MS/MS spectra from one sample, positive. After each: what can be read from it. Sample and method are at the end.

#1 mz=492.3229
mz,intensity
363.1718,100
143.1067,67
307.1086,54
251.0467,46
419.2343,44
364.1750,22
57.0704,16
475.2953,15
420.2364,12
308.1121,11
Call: Best ion formula, uncertain: C28H47NO4P+. Retention time: 5.7 min.
Ranked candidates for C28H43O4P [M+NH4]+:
  0.34 bis(2,4-ditert-butylphenyl) hydrogen phosphate, CC(C)(C)c1ccc(OP(=O)(O)Oc2ccc(C(C)(C)C)cc2C(C)(C)C)c(C(C)(C)C)c1
  0.66 not listed
Peak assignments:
  475.2953 C28H44O4P+
  419.2343 C24H36O4P+
  363.1718 C20H28O4P+
  307.1086 C16H20O4P+
  251.0467 C12H12O4P+
  57.0704 C4H9+

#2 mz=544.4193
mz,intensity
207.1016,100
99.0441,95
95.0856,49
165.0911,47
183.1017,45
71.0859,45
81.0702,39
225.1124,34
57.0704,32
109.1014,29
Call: C30H58NO7+; most likely C30H54O7 as [M+NH4]+. No structure assigned. Retention time: 5.7 min.
Peak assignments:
  225.1124 C12H17O4+
  207.1016 C12H15O3+
  183.1017 C10H15O3+
  165.0911 C10H13O2+
  109.1014 C8H13+
  99.0441 C5H7O2+
  95.0856 C7H11+
  81.0702 C6H9+
  71.0859 C5H11+
  57.0704 C4H9+

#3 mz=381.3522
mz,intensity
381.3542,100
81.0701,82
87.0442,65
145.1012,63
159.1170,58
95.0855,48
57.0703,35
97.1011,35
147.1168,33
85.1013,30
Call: Small ions: 159.1170 C12H15+, 147.1168 C11H15+, 145.1012 C11H13+, 97.1011 C7H13+, 95.0855 C7H11+, 87.0442 C4H7O2+, 85.1013 C6H13+, 81.0701 C6H9+, 57.0703 C4H9+. Retention time: 5.7 min.

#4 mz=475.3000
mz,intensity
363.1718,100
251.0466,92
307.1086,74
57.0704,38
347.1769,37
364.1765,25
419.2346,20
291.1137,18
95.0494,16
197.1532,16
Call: C28H44O4P+; most likely C28H43O4P as [M+H]+. No structure assigned. Class: Organic phosphoric acids and derivatives. Retention time: 5.7 min.
Ranked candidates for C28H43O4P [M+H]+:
  0.30 bis(2,4-ditert-butylphenyl) hydrogen phosphate, CC(C)(C)c1ccc(OP(=O)(O)Oc2ccc(C(C)(C)C)cc2C(C)(C)C)c(C(C)(C)C)c1
  0.07 bis(2,6-ditert-butylphenyl) hydrogen phosphate, CC(C)(C)c1cccc(C(C)(C)C)c1OP(=O)(O)Oc1c(C(C)(C)C)cccc1C(C)(C)C
  0.04 CC(C)(C)CC(C)(C)c1ccc(OP(=O)(O)Oc2ccc(C(C)(C)CC(C)(C)C)cc2)cc1
  0.03 bis(3,5-ditert-butylphenyl) hydrogen phosphate, CC(C)(C)c1cc(OP(=O)(O)Oc2cc(C(C)(C)C)cc(C(C)(C)C)c2)cc(C(C)(C)C)c1
  0.56 not listed
Peak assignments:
  419.2346 C24H36O4P+
  363.1718 C20H28O4P+
  347.1769 C20H28O3P+
  307.1086 C16H20O4P+
  291.1137 C16H20O3P+
  251.0466 C12H12O4P+
  95.0494 C6H7O+
  57.0704 C4H9+

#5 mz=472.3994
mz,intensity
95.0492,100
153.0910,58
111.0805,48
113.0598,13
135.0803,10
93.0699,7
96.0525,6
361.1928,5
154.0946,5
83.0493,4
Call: C27H54NO5+; most likely C27H50O5 as [M+NH4]+. No structure assigned. This scan alone may not settle the call. Retention time: 5.7 min.
Peak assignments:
  153.0910 C9H13O2+
  135.0803 C9H11O+
  113.0598 C6H9O2+
  111.0805 C7H11O+
  95.0492 C6H7O+
  93.0699 C7H9+
  83.0493 C5H7O+

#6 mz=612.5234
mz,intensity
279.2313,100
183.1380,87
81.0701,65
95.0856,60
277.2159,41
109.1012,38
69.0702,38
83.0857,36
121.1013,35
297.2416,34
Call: Best ion formula, uncertain: C36H70NO6+. Retention time: 5.7 min.
Peak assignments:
  297.2416 C18H33O3+
  279.2313 C18H31O2+
  277.2159 C18H29O2+
  183.1380 C11H19O2+
  121.1013 C9H13+
  109.1012 C8H13+
  95.0856 C7H11+
  83.0857 C6H11+
  81.0701 C6H9+
  69.0702 C5H9+

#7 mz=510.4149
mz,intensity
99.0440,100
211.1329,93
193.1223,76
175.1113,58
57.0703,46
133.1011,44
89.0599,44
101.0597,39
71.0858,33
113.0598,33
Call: C30H56NO5+; most likely C30H52O5 as [M+NH4]+. No structure assigned. Retention time: 5.7 min.
Peak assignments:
  211.1329 C12H19O3+
  193.1223 C12H17O2+
  175.1113 C12H15O+
  133.1011 C10H13+
  113.0598 C6H9O2+
  101.0597 C5H9O2+
  99.0440 C5H7O2+
  71.0858 C5H11+
  57.0703 C4H9+

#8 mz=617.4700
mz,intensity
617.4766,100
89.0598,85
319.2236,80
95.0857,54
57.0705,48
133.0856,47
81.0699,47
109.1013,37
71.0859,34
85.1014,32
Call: Best ion formula, uncertain: C36H66NaO6+. Retention time: 5.7 min.
Peak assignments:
  617.4766 precursor
  319.2236 C18H32NaO3+
  109.1013 C8H13+
  95.0857 C7H11+
  85.1014 C6H13+
  81.0699 C6H9+
  71.0859 C5H11+
  57.0705 C4H9+

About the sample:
Sample origin: Homo sapiens
Instrument: Q Exactive
Material: feces
Extract: ethanol-water (9:1)
Method: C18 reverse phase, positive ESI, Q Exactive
Time: day 5
